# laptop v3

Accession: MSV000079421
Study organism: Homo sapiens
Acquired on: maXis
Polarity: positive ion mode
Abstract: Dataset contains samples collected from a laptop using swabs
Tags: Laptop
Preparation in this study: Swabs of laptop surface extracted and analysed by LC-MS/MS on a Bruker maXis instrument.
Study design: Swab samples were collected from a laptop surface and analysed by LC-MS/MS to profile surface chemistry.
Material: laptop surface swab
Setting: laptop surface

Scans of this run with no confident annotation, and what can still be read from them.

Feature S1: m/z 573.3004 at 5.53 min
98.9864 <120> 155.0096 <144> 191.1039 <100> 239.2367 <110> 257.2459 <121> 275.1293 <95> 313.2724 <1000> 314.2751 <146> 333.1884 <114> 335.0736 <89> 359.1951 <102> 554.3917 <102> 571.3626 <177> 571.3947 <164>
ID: A weak lead: LPI 16:0, C25H49O12P, [M+H]+. A better scan would help confirm this.
Peak formulas, by exact mass: 155.0096: C3H8O5P+ | 239.2367: C16H31O+ | 257.2459: C16H33O2+ | 275.1293: C16H19O4+ | 313.2724: C19H37O3+ | 333.1884: C16H29O7+ | 335.0736: C9H20O11P+

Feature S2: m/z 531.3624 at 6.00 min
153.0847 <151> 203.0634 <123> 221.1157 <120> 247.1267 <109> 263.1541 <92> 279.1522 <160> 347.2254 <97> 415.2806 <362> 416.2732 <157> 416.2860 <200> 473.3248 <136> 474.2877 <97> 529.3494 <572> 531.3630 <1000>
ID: No annotation.

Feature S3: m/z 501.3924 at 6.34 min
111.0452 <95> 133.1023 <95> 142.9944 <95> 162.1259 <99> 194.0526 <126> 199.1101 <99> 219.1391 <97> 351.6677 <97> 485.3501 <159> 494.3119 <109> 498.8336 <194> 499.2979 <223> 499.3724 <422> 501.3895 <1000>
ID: Unassigned.

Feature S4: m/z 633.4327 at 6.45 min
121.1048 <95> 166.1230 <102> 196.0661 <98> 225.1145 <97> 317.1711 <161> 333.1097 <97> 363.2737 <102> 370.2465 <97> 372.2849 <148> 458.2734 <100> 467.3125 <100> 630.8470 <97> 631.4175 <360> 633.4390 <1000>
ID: By mass alone: 166.1230 C10H16NO+.

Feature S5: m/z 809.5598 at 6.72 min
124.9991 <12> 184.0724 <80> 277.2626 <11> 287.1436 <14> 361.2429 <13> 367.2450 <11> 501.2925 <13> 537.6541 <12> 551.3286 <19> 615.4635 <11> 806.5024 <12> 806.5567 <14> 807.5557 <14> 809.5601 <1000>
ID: Unassigned.

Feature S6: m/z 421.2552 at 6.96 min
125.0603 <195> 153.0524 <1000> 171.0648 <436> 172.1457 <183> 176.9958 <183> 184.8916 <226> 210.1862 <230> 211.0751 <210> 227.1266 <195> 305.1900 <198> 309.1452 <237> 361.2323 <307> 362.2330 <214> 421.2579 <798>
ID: Neutral losses: C2H4O2 to 361.2323. By mass alone: 125.0603 C7H9O2+.

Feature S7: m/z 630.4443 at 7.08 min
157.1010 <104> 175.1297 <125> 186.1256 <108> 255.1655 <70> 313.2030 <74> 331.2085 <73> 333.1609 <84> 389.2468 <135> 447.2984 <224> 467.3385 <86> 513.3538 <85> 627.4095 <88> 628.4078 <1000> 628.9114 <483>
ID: By mass alone: 157.1010 C12H13+.

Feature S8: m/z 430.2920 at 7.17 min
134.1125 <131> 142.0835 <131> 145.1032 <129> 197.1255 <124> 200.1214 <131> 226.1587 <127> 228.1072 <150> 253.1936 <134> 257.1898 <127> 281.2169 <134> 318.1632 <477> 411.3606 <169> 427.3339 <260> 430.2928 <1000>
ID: Unassigned.

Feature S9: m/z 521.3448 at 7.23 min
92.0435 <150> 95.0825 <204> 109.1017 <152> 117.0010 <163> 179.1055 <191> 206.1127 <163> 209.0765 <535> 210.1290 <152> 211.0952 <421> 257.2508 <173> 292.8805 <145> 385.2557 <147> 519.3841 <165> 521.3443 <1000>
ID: Tentative composition C28H50NaO7+.

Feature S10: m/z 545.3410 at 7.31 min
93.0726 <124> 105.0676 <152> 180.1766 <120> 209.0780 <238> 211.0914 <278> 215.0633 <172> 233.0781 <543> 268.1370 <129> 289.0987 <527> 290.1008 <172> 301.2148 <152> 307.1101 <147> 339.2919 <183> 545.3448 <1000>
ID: Unassigned.

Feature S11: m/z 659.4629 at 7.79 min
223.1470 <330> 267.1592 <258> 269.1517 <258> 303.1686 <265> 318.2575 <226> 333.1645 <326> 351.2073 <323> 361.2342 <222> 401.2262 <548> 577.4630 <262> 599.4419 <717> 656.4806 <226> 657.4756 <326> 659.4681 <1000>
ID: Neutral losses: C2H4O2 to 599.4419.

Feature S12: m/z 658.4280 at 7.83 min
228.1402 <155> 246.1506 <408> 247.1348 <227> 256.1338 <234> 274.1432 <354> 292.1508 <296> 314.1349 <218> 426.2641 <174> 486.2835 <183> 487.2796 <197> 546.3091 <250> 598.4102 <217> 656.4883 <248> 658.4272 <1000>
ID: Unassigned.

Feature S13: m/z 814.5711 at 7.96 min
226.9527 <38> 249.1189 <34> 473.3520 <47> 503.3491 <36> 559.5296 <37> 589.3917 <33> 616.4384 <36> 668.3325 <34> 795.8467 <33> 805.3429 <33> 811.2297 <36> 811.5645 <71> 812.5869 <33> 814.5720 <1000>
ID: Tentative composition C46H82NNaO7P+.

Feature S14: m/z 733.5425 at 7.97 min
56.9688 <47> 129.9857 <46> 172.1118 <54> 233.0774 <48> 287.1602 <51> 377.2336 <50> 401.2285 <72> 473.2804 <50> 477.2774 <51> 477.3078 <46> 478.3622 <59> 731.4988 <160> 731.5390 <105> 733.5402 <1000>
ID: By mass alone: 172.1118 C12H14N+.

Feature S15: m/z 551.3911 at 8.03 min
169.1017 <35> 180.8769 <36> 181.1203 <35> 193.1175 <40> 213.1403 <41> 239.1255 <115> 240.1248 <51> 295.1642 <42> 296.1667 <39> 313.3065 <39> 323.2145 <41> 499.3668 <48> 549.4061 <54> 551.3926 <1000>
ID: By mass alone: 169.1017 C13H13+.

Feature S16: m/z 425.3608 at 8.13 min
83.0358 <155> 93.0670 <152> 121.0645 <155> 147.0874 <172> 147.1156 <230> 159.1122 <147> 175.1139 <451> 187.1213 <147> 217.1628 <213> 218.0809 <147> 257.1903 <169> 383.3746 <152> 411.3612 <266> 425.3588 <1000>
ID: No confident match or formula.

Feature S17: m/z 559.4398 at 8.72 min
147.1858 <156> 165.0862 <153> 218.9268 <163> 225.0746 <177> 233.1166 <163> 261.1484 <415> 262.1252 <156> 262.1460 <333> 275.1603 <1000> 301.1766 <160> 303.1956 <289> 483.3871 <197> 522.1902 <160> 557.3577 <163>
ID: Ion formula C35H59O5+; adduct and structure open. A better scan would help confirm this. Much of the strong signal is not assigned to this ion.

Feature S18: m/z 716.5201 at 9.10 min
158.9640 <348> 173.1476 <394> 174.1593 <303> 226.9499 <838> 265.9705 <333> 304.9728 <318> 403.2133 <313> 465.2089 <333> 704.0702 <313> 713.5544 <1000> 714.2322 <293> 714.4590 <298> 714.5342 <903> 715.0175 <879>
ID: By mass alone: 174.1593 C8H20N3O+.
